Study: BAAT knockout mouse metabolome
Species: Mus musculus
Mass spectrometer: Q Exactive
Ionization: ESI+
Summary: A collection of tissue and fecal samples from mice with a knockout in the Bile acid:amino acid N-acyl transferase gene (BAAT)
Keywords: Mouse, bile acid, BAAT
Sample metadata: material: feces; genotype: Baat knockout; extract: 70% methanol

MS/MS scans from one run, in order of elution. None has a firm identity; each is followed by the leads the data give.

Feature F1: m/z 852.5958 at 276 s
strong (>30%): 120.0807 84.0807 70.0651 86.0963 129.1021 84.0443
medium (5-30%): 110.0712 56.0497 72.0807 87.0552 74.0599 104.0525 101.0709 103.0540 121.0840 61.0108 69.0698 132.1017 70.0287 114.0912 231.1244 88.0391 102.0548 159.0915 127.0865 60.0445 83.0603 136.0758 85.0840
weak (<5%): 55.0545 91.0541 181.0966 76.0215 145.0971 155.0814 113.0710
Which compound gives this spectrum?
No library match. No formula scored well. By mass alone: 110.0712 C5H8N3+, 86.0963 C5H12N+, 84.0807 C5H10N+, 84.0443 C4H6NO+, 70.0651 C4H8N+.

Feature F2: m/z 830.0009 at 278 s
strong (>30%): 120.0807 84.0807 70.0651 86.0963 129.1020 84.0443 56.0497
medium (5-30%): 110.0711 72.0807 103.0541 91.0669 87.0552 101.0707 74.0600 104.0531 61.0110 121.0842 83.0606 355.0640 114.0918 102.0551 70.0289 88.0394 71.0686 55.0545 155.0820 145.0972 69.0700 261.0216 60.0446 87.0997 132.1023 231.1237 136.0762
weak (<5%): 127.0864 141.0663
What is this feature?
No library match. No formula scored well. By mass alone: 86.0963 C5H12N+, 84.0807 C5H10N+, 84.0443 C4H6NO+, 70.0651 C4H8N+, 56.0497 C3H6N+.

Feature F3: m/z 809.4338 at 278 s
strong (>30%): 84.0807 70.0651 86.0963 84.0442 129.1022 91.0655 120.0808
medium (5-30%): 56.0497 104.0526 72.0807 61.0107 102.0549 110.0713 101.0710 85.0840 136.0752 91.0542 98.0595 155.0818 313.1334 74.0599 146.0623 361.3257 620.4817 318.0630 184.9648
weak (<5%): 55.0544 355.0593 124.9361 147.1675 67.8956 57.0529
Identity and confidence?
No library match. No formula scored well. By mass alone: 86.0963 C5H12N+, 84.0807 C5H10N+, 84.0442 C4H6NO+, 70.0651 C4H8N+, 56.0497 C3H6N+.

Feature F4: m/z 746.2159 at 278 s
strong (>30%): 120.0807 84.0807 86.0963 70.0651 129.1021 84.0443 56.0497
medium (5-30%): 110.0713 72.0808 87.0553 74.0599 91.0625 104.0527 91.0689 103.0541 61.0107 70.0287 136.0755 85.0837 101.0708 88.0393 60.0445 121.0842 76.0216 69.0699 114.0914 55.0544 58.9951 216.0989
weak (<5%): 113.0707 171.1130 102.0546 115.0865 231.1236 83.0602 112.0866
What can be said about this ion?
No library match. Tentative formulas, best first: C41H36N3O9S+ (94% of fragment height); C35H37N3NaO14+ (88% of fragment height). By mass alone: 86.0963 C5H12N+, 84.0807 C5H10N+, 84.0443 C4H6NO+, 70.0651 C4H8N+, 56.0497 C3H6N+.

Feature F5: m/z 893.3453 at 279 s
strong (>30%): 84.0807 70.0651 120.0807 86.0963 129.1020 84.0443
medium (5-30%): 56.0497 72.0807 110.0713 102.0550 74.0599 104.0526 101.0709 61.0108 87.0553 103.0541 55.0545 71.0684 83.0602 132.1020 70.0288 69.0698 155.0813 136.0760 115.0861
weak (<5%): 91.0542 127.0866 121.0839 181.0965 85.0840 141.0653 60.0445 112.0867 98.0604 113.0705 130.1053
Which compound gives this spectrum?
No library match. No formula scored well. By mass alone: 86.0963 C5H12N+, 84.0807 C5H10N+, 84.0443 C4H6NO+, 70.0651 C4H8N+, 56.0497 C3H6N+.

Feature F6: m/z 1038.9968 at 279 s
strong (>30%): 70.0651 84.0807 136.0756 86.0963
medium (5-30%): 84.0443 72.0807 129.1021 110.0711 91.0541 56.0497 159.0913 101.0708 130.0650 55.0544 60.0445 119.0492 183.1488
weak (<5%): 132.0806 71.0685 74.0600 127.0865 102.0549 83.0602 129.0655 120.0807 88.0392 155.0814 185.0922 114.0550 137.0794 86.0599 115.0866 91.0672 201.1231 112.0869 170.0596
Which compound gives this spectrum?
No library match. No formula scored well. By mass alone: 86.0963 C5H12N+, 84.0807 C5H10N+, 84.0443 C4H6NO+, 72.0807 C4H10N+, 70.0651 C4H8N+.

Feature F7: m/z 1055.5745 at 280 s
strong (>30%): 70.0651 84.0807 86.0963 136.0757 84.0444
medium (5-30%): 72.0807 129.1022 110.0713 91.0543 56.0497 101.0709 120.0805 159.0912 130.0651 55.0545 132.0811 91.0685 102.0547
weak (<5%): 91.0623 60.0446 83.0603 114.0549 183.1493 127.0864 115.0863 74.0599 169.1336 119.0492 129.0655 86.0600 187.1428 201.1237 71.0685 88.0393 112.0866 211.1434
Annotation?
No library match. No formula scored well. By mass alone: 86.0963 C5H12N+, 84.0807 C5H10N+, 84.0444 C4H6NO+, 72.0807 C4H10N+, 70.0651 C4H8N+.

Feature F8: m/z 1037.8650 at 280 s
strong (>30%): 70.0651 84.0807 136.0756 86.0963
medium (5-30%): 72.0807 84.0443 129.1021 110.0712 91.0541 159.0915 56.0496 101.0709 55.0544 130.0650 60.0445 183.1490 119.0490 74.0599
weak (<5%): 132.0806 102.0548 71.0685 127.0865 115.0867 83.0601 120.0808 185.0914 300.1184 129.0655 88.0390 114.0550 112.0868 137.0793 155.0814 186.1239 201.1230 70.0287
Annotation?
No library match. No formula scored well. By mass alone: 86.0963 C5H12N+, 84.0807 C5H10N+, 84.0443 C4H6NO+, 72.0807 C4H10N+, 70.0651 C4H8N+.

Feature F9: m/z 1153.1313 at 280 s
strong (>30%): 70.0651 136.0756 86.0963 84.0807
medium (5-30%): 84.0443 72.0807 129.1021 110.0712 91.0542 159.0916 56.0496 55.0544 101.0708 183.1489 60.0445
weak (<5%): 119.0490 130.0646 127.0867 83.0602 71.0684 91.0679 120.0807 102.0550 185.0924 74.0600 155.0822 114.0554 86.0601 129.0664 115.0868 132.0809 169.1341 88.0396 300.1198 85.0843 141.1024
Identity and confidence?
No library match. No formula scored well. By mass alone: 86.0963 C5H12N+, 84.0807 C5H10N+, 84.0443 C4H6NO+, 72.0807 C4H10N+, 70.0651 C4H8N+.

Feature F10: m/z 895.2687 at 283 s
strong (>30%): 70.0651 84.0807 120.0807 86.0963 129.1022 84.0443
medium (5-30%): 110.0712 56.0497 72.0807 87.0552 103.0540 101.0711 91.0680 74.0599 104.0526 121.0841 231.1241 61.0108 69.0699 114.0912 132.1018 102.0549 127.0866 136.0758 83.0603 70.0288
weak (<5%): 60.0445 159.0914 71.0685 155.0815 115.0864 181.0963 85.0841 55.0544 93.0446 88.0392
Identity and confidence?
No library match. No formula scored well. By mass alone: 110.0712 C5H8N3+, 86.0963 C5H12N+, 84.0807 C5H10N+, 84.0443 C4H6NO+, 70.0651 C4H8N+.

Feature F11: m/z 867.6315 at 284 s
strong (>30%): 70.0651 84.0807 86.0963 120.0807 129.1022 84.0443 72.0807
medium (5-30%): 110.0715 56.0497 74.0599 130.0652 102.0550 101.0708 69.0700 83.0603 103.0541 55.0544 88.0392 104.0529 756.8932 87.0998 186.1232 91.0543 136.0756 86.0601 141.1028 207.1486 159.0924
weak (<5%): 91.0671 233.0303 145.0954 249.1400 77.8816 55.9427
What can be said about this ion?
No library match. No formula scored well. By mass alone: 86.0963 C5H12N+, 84.0807 C5H10N+, 84.0443 C4H6NO+, 72.0807 C4H10N+, 70.0651 C4H8N+.

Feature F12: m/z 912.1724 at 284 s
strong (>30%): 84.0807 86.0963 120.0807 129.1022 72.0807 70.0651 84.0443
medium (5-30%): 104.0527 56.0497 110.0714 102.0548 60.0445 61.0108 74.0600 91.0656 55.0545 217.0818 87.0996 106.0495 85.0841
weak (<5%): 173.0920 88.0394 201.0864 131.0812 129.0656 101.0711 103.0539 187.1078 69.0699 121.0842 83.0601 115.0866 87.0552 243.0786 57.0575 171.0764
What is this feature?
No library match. No formula scored well. By mass alone: 86.0963 C5H12N+, 84.0807 C5H10N+, 84.0443 C4H6NO+, 72.0807 C4H10N+, 70.0651 C4H8N+.

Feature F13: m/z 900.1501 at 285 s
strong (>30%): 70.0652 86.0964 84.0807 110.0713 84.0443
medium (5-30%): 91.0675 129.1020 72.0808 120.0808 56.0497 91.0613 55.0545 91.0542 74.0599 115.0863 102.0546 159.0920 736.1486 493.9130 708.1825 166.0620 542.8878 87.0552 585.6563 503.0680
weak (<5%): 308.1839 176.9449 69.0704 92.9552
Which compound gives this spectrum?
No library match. No formula scored well. By mass alone: 110.0713 C5H8N3+, 86.0964 C5H12N+, 84.0807 C5H10N+, 84.0443 C4H6NO+, 70.0652 C4H8N+.

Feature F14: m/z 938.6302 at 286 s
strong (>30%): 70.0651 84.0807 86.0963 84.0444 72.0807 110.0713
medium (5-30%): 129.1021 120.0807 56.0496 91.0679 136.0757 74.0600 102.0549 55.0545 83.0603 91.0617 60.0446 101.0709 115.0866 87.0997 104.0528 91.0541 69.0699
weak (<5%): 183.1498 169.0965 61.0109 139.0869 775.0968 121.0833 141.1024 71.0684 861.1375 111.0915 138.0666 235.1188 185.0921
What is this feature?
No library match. No formula scored well. By mass alone: 86.0963 C5H12N+, 84.0807 C5H10N+, 84.0444 C4H6NO+, 72.0807 C4H10N+, 70.0651 C4H8N+.

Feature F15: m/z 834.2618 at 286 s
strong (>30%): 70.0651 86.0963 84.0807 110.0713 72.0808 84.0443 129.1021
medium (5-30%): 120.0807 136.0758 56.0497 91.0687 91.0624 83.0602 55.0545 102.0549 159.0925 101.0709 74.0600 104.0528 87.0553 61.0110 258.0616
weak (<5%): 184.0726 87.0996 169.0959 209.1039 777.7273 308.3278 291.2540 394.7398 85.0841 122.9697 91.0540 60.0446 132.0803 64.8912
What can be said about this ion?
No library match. No formula scored well. By mass alone: 110.0713 C5H8N3+, 86.0963 C5H12N+, 84.0807 C5H10N+, 72.0808 C4H10N+, 70.0651 C4H8N+.

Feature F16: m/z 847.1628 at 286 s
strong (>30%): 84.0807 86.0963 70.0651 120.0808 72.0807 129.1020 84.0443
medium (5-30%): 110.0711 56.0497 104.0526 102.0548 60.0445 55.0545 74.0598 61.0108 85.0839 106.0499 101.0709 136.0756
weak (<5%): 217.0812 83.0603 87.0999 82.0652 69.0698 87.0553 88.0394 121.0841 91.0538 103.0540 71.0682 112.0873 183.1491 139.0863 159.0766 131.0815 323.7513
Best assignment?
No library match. No formula scored well. By mass alone: 86.0963 C5H12N+, 84.0807 C5H10N+, 84.0443 C4H6NO+, 72.0807 C4H10N+, 70.0651 C4H8N+.
